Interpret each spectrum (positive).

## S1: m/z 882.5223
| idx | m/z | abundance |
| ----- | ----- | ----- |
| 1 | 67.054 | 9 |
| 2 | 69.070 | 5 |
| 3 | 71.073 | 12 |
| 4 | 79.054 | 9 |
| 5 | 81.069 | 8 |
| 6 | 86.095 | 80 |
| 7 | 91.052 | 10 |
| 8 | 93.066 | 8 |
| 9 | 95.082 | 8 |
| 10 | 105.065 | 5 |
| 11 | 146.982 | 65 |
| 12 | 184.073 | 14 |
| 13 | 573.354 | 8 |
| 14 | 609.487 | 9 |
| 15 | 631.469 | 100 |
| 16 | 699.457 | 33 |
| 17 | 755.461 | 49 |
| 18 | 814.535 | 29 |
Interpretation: Low-mass fragments fit 105.065 C3H9N2O2+, 81.069 C6H9+. No formula scored well. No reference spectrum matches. tR 19.7 min.

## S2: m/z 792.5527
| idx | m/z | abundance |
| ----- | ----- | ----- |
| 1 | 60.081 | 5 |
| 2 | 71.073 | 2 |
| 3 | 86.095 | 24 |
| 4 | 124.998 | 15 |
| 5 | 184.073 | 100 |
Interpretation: The ion is C45H79NO8P+. This ion alone may not settle the call. tR 19.5 min.

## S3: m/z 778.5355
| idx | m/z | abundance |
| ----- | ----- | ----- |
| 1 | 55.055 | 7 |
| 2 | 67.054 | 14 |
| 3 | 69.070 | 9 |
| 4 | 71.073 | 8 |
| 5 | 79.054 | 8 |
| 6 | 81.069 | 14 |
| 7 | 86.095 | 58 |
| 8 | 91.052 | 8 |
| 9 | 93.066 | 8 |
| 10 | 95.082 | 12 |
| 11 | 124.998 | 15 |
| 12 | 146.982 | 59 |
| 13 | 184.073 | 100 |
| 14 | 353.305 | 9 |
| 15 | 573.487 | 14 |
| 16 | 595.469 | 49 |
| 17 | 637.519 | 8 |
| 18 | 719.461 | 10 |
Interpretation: The ion is C42H78NNaO8P+. Likely class: Glycerophospholipids. tR 19.7 min.
Assigned peaks: 595.469 C39H63O4+; 573.487 C40H63NO+•; 146.982 C2H5NaO4P+; 86.095 C5H12N+; 81.069 C6H9+; 79.054 C6H7+; 69.070 C5H9+; 67.054 C5H7+; 55.055 C4H7+

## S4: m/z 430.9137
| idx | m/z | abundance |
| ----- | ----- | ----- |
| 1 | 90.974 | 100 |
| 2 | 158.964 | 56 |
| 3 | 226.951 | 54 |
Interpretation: Reads as salt cluster ion (C6H6O12Na7+). tR 19.7 min.

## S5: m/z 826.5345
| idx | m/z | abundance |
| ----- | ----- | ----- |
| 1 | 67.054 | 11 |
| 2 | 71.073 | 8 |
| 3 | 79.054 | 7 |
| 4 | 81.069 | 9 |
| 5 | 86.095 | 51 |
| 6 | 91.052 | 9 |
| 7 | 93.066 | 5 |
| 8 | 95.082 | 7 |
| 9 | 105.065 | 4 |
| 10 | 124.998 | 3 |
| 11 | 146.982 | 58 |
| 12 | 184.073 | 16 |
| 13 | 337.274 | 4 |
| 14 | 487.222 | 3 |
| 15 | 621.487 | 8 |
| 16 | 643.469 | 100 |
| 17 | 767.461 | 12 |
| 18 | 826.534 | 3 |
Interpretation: C46H78NNaO8P+; most likely C46H78NO8P as [M+Na]+. No structure assigned. Likely class: Glycerophospholipids. tR 19.5 min.
Assigned peaks: 826.534 C46H78NNaO8P+ (precursor); 643.469 C43H63O4+; 146.982 C2H5NaO4P+; 86.095 C5H12N+; 81.069 C6H9+; 79.054 C6H7+; 67.054 C5H7+

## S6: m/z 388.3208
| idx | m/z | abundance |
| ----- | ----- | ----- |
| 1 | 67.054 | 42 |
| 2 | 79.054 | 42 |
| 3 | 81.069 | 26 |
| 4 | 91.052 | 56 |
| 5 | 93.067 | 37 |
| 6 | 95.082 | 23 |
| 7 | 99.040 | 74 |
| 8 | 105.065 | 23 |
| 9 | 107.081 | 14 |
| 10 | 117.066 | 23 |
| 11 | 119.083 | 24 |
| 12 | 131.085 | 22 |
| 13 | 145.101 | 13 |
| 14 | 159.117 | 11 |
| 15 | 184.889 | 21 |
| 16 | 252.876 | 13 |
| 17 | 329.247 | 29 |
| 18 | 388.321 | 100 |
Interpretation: Low-mass fragments fit 131.085 C10H11+, 107.081 C3H11N2O2+, 105.065 C3H9N2O2+, 81.069 C6H9+. No formula scored well. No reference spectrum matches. tR 19.6 min.

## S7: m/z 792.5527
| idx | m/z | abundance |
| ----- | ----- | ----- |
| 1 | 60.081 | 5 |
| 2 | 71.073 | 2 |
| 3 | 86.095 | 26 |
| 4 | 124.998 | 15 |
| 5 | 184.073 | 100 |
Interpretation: The ion is C45H79NO8P+. This ion alone may not settle the call. tR 19.7 min.

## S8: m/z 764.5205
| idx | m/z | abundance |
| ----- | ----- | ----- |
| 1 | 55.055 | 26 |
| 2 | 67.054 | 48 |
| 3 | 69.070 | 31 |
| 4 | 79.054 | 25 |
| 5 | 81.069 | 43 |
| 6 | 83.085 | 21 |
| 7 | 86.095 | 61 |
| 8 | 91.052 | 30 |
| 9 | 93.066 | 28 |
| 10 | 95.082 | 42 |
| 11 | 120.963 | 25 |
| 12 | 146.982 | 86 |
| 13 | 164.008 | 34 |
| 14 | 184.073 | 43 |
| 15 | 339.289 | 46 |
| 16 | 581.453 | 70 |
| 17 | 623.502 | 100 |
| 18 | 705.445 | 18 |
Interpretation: Tentative composition C41H76NNaO8P+. Likely class: Glycerophospholipids. This scan alone may not settle the call. tR 19.6 min.
Assigned peaks: 581.453 C38H61O4+; 339.289 C24H37N+•; 146.982 C2H5NaO4P+; 86.095 C5H12N+; 83.085 C6H11+; 81.069 C6H9+; 79.054 C6H7+; 69.070 C5H9+; 67.054 C5H7+; 55.055 C4H7+

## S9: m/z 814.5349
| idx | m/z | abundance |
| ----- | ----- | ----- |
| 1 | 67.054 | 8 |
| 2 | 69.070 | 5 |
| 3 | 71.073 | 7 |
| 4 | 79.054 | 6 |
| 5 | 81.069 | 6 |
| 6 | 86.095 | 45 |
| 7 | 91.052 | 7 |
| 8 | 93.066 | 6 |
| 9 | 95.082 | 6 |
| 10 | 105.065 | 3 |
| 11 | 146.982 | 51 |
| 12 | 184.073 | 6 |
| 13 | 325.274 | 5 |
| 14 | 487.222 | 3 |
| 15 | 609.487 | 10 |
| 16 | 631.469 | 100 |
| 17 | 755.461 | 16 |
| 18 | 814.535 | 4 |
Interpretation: C45H78NNaO8P+; most likely C45H78NO8P as [M+Na]+. No structure assigned. Likely class: Glycerophospholipids. tR 19.6 min.
Assigned peaks: 814.535 C45H78NNaO8P+ (precursor); 631.469 C42H63O4+; 609.487 C43H63NO+•; 146.982 C2H5NaO4P+; 86.095 C5H12N+; 81.069 C6H9+; 79.054 C6H7+; 69.070 C5H9+; 67.054 C5H7+

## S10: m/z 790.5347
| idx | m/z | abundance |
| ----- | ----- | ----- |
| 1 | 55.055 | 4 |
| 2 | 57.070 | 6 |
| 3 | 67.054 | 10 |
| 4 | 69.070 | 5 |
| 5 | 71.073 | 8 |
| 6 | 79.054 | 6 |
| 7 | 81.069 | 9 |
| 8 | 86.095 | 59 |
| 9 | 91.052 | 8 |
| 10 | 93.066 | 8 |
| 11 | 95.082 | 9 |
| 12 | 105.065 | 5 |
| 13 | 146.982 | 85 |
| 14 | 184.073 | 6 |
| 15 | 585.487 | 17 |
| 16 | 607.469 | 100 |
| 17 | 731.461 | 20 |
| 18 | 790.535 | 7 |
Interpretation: C43H78NNaO8P+; most likely C43H78NO8P as [M+Na]+. No structure assigned. tR 19.7 min.
Assigned peaks: 790.535 C43H78NNaO8P+ (precursor); 607.469 C40H63O4+; 585.487 C41H63NO+•; 146.982 C2H5NaO4P+; 86.095 C5H12N+; 81.069 C6H9+; 79.054 C6H7+; 69.070 C5H9+; 67.054 C5H7+; 57.070 C4H9+; 55.055 C4H7+

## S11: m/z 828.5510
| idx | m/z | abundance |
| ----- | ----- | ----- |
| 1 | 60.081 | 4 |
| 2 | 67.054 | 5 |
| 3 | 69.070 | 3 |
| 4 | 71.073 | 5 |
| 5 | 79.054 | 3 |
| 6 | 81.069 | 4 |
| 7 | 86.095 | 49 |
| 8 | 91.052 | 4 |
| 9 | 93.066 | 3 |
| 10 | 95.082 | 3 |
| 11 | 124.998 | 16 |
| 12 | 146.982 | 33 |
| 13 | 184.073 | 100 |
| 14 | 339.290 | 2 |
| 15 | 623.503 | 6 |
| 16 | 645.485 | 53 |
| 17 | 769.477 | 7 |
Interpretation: Tentative composition C46H80NNaO8P+. tR 19.7 min.

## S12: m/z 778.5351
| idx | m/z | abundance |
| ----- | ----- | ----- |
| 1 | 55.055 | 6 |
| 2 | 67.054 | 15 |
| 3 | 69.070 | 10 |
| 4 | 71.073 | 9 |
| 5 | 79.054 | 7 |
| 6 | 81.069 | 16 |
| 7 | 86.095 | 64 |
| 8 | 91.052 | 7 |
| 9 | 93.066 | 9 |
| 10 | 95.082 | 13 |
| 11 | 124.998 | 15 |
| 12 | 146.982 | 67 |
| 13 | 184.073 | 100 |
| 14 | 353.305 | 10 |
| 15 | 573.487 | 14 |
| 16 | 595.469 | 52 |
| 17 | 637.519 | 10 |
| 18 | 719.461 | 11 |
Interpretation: The ion is C42H78NNaO8P+. Likely class: Glycerophospholipids. tR 19.6 min.
Assigned peaks: 595.469 C39H63O4+; 573.487 C40H63NO+•; 146.982 C2H5NaO4P+; 86.095 C5H12N+; 81.069 C6H9+; 79.054 C6H7+; 69.070 C5H9+; 67.054 C5H7+; 55.055 C4H7+

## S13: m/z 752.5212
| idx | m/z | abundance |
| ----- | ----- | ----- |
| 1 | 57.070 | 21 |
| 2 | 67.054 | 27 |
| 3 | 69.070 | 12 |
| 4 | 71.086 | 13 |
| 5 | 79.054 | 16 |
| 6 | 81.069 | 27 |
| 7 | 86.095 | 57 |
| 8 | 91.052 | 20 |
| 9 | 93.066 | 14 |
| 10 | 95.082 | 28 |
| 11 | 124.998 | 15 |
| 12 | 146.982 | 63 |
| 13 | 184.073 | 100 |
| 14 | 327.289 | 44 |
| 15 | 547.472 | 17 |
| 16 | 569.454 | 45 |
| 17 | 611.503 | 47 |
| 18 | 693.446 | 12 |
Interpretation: Tentative composition C40H76NNaO8P+. This scan alone may not settle the call. tR 19.7 min.
Assigned peaks: 569.454 C37H61O4+; 547.472 C38H61NO+•; 327.289 C23H37N+•; 146.982 C2H5NaO4P+; 86.095 C5H12N+; 81.069 C6H9+; 79.054 C6H7+; 71.086 C5H11+; 69.070 C5H9+; 67.054 C5H7+; 57.070 C4H9+

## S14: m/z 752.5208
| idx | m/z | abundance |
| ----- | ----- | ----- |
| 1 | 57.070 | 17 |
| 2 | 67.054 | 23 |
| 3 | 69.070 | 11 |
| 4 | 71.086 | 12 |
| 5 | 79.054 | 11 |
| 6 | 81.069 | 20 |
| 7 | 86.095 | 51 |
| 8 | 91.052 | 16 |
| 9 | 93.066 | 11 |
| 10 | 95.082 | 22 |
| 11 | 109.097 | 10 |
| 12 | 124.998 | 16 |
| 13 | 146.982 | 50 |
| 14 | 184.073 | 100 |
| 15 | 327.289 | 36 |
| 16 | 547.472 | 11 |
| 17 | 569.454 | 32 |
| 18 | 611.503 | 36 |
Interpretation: Tentative composition C40H76NNaO8P+. Likely class: Glycerophospholipids. tR 19.5 min.
Assigned peaks: 569.454 C37H61O4+; 547.472 C38H61NO+•; 327.289 C23H37N+•; 146.982 C2H5NaO4P+; 86.095 C5H12N+; 81.069 C6H9+; 79.054 C6H7+; 71.086 C5H11+; 69.070 C5H9+; 67.054 C5H7+; 57.070 C4H9+

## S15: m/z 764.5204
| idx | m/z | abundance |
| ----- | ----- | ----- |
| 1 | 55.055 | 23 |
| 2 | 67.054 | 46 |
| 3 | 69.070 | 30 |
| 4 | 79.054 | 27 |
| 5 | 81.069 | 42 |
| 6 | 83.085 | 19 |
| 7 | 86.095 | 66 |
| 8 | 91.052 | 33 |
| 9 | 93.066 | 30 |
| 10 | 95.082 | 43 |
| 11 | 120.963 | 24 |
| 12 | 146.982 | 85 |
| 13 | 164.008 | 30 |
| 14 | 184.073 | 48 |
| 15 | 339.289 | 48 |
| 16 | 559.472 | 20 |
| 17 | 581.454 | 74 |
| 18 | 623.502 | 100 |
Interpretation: Tentative composition C41H76NNaO8P+. Likely class: Glycerophospholipids. tR 19.6 min.
Assigned peaks: 581.454 C38H61O4+; 559.472 C39H61NO+•; 339.289 C24H37N+•; 146.982 C2H5NaO4P+; 86.095 C5H12N+; 83.085 C6H11+; 81.069 C6H9+; 79.054 C6H7+; 69.070 C5H9+; 67.054 C5H7+; 55.055 C4H7+

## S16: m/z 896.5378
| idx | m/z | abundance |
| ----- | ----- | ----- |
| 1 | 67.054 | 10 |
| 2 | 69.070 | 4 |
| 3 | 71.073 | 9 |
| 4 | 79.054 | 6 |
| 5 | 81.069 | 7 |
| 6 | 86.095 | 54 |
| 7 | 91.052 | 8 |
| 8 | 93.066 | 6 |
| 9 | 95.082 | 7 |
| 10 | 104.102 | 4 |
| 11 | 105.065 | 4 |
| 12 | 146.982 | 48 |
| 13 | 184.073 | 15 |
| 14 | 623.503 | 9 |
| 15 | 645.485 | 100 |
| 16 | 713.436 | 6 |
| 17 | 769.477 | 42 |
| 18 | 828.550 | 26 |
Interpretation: Tentative composition C49H80NNaO10P+. This ion alone may not settle the call. tR 19.5 min.
Assigned peaks: 828.550 C48H79NO8P+; 769.477 C45H70O8P+; 645.485 C43H65O4+; 146.982 C2H5NaO4P+; 86.095 C5H12N+; 81.069 C6H9+; 79.054 C6H7+; 69.070 C5H9+; 67.054 C5H7+

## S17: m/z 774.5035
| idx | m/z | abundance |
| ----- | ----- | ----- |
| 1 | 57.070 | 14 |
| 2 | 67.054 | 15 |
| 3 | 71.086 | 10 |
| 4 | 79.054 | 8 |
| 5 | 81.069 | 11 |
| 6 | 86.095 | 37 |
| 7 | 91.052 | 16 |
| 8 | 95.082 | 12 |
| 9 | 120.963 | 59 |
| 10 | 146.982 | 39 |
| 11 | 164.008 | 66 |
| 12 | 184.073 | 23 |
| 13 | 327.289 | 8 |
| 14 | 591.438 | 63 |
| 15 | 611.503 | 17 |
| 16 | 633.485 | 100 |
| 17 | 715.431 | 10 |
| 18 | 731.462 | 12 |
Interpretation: Tentative composition C42H74NNaO8P+. tR 19.5 min.
Assigned peaks: 633.485 C38H68NO4P+•; 591.438 C39H59O4+; 86.095 C5H12N+; 81.069 C6H9+; 79.054 C6H7+; 71.086 C5H11+; 67.054 C5H7+; 57.070 C4H9+

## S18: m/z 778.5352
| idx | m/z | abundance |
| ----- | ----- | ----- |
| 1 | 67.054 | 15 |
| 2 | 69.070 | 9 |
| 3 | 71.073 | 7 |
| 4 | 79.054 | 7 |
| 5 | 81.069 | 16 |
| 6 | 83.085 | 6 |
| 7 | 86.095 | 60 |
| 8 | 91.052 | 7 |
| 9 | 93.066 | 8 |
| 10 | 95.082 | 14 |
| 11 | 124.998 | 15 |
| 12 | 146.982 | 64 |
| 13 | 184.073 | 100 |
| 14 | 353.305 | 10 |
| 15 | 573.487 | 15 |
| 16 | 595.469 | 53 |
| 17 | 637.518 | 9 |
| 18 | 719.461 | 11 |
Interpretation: The ion is C42H78NNaO8P+. Likely class: Glycerophospholipids. tR 19.6 min.
Assigned peaks: 595.469 C39H63O4+; 573.487 C40H63NO+•; 353.305 C25H39N+•; 146.982 C2H5NaO4P+; 86.095 C5H12N+; 83.085 C6H11+; 81.069 C6H9+; 79.054 C6H7+; 69.070 C5H9+; 67.054 C5H7+

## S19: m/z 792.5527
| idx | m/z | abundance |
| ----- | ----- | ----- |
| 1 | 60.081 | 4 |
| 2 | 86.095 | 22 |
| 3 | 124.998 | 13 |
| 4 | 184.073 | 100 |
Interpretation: The ion is C45H79NO8P+. This ion alone may not settle the call. tR 19.6 min.

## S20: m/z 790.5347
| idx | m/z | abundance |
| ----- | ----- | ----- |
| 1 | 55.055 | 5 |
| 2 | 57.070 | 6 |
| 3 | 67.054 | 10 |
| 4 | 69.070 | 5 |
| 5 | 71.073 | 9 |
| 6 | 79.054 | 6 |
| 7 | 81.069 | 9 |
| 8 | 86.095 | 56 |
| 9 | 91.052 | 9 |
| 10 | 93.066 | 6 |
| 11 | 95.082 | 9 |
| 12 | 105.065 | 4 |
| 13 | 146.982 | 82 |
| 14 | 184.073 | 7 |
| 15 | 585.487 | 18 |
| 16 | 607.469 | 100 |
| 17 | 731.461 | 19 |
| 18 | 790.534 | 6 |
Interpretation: C43H78NNaO8P+; most likely C43H78NO8P as [M+Na]+. No structure assigned. Likely class: Glycerophospholipids. tR 19.6 min.
Assigned peaks: 790.534 C43H78NNaO8P+ (precursor); 607.469 C40H63O4+; 585.487 C41H63NO+•; 146.982 C2H5NaO4P+; 86.095 C5H12N+; 81.069 C6H9+; 79.054 C6H7+; 69.070 C5H9+; 67.054 C5H7+; 57.070 C4H9+; 55.055 C4H7+

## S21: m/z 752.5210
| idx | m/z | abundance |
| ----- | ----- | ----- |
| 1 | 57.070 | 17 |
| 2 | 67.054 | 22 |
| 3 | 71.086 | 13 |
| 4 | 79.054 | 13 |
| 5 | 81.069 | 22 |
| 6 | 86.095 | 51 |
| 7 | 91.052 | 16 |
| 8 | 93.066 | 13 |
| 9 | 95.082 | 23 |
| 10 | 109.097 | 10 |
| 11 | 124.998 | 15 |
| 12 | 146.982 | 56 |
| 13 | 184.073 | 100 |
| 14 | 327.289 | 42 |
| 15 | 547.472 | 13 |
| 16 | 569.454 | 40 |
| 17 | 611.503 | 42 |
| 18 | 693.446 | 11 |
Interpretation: Tentative composition C40H76NNaO8P+. Likely class: Glycerophospholipids. tR 19.6 min.
Assigned peaks: 569.454 C37H61O4+; 547.472 C38H61NO+•; 327.289 C23H37N+•; 146.982 C2H5NaO4P+; 86.095 C5H12N+; 81.069 C6H9+; 79.054 C6H7+; 71.086 C5H11+; 67.054 C5H7+; 57.070 C4H9+

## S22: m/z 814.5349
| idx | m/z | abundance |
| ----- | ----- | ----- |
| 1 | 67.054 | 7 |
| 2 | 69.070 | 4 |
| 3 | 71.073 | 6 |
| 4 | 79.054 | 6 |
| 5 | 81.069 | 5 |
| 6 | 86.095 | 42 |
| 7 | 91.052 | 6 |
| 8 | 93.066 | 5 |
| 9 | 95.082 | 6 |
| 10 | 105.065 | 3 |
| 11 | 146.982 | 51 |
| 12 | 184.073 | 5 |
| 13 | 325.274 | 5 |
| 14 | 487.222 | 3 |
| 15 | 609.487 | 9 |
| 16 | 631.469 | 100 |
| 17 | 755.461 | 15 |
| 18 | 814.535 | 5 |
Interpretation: C45H78NNaO8P+; most likely C45H78NO8P as [M+Na]+. No structure assigned. Likely class: Glycerophospholipids. tR 19.7 min.
Assigned peaks: 814.535 C45H78NNaO8P+ (precursor); 631.469 C42H63O4+; 146.982 C2H5NaO4P+; 86.095 C5H12N+; 81.069 C6H9+; 79.054 C6H7+; 69.070 C5H9+; 67.054 C5H7+

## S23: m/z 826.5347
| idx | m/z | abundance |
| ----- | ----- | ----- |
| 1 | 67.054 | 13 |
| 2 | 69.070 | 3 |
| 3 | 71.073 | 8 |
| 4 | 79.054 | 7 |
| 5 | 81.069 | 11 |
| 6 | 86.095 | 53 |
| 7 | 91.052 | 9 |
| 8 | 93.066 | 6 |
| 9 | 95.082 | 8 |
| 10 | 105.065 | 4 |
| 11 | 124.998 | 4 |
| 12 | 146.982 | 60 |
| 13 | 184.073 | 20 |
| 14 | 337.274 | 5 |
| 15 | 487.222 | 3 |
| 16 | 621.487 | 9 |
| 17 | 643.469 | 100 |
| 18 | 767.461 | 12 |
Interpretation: C46H78NNaO8P+; most likely C46H78NO8P as [M+Na]+. No structure assigned. Likely class: Glycerophospholipids. tR 19.7 min.
Assigned peaks: 643.469 C43H63O4+; 146.982 C2H5NaO4P+; 86.095 C5H12N+; 81.069 C6H9+; 79.054 C6H7+; 67.054 C5H7+

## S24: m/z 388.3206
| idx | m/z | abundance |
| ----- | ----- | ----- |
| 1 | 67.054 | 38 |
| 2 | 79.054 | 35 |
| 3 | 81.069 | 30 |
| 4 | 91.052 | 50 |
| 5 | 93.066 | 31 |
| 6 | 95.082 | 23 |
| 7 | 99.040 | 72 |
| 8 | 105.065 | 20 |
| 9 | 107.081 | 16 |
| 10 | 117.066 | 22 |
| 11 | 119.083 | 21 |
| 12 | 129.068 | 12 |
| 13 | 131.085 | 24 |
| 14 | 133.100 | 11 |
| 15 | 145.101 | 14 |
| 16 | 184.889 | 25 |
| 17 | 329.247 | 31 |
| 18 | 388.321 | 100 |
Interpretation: Low-mass fragments fit 133.100 C10H13+, 131.085 C10H11+, 107.081 C3H11N2O2+, 105.065 C3H9N2O2+, 81.069 C6H9+. No formula scored well. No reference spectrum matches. tR 19.6 min.

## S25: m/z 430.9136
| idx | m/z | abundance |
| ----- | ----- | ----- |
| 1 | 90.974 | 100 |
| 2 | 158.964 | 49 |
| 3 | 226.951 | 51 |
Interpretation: Reads as salt cluster ion (C6H6O12Na7+). tR 19.6 min.

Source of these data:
Organism: Caenorhabditis elegans
Acquired on: Q Exactive HF
This injection: genotype: cest-33 mutant; method: positive ion mode; material: worm body (endo-metabolome)
Title: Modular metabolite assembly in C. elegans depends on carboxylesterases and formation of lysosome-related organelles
